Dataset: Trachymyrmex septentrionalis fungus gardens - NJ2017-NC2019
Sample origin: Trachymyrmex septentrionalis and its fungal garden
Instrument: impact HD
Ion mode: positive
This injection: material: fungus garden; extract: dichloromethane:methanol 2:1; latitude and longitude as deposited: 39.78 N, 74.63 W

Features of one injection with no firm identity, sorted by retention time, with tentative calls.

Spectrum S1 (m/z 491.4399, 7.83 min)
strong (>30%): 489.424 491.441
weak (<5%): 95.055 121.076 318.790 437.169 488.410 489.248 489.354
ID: Ranked ion formulas (unconfirmed): C31H59N2S+ 0.42. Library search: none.

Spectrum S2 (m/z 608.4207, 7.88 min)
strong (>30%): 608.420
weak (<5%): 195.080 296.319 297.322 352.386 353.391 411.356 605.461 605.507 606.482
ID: Tentative composition C36H60NNaO3P+. This ion alone may not settle the call.

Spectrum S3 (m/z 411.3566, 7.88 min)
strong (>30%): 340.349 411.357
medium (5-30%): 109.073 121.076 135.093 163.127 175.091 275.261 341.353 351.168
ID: By mass alone: 121.076 C7H9N2+. Formula: undetermined. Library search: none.

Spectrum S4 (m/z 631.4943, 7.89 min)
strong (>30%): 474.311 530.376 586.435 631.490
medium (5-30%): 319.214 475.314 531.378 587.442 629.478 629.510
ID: Losses from the precursor: C2H7N to 586.435. Formula: undetermined. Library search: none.

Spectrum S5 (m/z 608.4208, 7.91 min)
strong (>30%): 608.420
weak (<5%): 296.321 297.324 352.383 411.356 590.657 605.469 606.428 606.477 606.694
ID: Tentative composition C36H60NNaO3P+. This ion alone may not settle the call.

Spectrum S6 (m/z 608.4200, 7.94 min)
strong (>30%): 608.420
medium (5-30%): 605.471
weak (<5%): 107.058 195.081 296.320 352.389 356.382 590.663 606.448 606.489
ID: Tentative composition C36H60NNaO3P+. This ion alone may not settle the call.

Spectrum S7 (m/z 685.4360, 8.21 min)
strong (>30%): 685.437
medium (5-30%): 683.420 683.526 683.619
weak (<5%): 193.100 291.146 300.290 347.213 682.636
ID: Ion formula C42H63NaO4P+; adduct and structure open. This ion alone may not settle the call.

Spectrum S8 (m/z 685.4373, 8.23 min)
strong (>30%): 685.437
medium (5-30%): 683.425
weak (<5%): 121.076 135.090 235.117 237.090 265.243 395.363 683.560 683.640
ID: Ion formula C42H63NaO4P+; adduct and structure open. This ion alone may not settle the call.

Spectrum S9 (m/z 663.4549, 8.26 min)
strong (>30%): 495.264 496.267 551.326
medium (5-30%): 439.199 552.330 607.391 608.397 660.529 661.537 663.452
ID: Ion formula C42H64O4P+; adduct and structure open.

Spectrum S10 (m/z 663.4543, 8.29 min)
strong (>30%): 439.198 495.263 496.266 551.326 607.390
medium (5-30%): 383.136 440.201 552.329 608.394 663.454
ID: Ion formula C42H64O4P+; adduct and structure open. This scan alone may not settle the call.

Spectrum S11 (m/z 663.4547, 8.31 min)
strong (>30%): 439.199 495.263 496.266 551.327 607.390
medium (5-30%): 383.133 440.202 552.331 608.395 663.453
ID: Ion formula C42H64O4P+; adduct and structure open. This scan alone may not settle the call.

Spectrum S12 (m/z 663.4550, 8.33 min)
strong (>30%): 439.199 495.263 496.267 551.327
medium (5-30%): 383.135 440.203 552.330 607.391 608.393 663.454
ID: Ion formula C42H64O4P+; adduct and structure open. This scan alone may not settle the call.

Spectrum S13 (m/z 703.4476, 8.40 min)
strong (>30%): 495.263 [C28H41NaO4P+] 551.328 [C34H48O4P+] 607.391 [C38H56O4P+ loss of C4H9NaO] 663.455 [C42H64O4P+ loss of HNaO]
medium (5-30%): 439.198 701.413
weak (<5%): 383.135 496.264 552.330 608.390
ID: Tentative composition C42H65NaO5P+.

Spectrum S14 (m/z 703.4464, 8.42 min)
strong (>30%): 495.263 [C28H41NaO4P+] 551.326 [C32H49NaO4P+] 607.392 [C38H56O4P+ loss of C4H9NaO] 663.455 [C42H64O4P+ loss of HNaO]
medium (5-30%): 439.201 [C24H33NaO4P+] 496.267 552.334 701.413
weak (<5%): 383.133
ID: Tentative composition C42H65NaO5P+.

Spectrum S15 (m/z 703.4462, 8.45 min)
strong (>30%): 495.263 [C28H41NaO4P+] 551.327 [C32H49NaO4P+] 607.390 663.455 [C42H64O4P+ loss of HNaO]
medium (5-30%): 439.195 496.264 701.415
weak (<5%): 383.139 552.335 608.396
ID: Tentative composition C42H65NaO5P+.

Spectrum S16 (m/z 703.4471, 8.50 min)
strong (>30%): 495.264 [C28H41NaO4P+] 551.327 [C32H49NaO4P+] 607.392 [C38H56O4P+ loss of C4H9NaO] 663.454 [C42H64O4P+ loss of HNaO]
medium (5-30%): 439.199 552.328 701.410
weak (<5%): 383.134 496.266
ID: Tentative composition C42H65NaO5P+.

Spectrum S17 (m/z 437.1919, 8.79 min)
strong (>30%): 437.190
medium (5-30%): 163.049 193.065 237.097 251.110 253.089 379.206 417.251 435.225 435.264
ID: Tentative composition C25H29N2O3S+. This scan alone may not settle the call.

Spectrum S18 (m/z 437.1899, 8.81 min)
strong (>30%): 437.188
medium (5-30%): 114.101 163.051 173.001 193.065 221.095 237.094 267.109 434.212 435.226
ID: Tentative composition C25H29N2O3S+. This scan alone may not settle the call.

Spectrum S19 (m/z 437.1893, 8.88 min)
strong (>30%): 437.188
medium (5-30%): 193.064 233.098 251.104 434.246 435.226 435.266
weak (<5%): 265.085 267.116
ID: Tentative composition C25H29N2O3S+. This scan alone may not settle the call.

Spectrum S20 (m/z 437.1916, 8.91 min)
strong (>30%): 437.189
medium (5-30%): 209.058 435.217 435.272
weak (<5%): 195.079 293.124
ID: Tentative composition C25H29N2O3S+. This scan alone may not settle the call.

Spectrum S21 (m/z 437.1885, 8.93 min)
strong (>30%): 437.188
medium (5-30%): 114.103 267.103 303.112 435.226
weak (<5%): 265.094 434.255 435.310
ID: Tentative composition C25H29N2O3S+. This scan alone may not settle the call.

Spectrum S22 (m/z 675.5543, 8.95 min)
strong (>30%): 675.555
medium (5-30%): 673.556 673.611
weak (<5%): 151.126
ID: Reads as inorganic or metal-containing ion. This scan alone may not settle the call.

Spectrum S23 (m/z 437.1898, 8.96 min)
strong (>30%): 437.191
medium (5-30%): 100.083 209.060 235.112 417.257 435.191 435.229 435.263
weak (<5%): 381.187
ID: Tentative composition C25H29N2O3S+. This scan alone may not settle the call.
